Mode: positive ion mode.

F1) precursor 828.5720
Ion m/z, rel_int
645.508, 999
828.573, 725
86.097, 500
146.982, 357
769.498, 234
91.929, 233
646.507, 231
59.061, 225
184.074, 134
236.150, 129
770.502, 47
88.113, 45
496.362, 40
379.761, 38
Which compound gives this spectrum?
A weak lead: PC 35:1;O2, C43H84NO10P, [M+Na]+. Observed at 6.5 min.
Annotated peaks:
- m/z 828.573 C43H84NNaO10P+ precursor
- m/z 769.498 C40H75NaO10P+ loss of C3H9N
- m/z 236.150 C10H22NO5+
- m/z 146.982 C2H5NaO4P+
- m/z 88.113 C5H14N+
- m/z 86.097 C5H12N+

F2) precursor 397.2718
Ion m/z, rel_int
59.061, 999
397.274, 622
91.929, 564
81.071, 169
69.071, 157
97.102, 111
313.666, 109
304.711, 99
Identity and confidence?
The ion is C21H42KO4+. This ion alone may not settle the call. Much of the strong signal is not assigned to this ion. Observed at 6.6 min.

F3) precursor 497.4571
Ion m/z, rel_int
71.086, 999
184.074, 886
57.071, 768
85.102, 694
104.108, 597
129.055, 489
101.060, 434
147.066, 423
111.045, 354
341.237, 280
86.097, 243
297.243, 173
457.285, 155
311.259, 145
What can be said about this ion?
Small ions: 104.108 C5H14NO+, 86.097 C5H12N+, 85.102 C6H13+, 71.086 C5H11+, 57.071 C4H9+. Observed at 6.6 min.

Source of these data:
Sample origin: Homo sapiens
Acquired on: Q-Exactive
Preparation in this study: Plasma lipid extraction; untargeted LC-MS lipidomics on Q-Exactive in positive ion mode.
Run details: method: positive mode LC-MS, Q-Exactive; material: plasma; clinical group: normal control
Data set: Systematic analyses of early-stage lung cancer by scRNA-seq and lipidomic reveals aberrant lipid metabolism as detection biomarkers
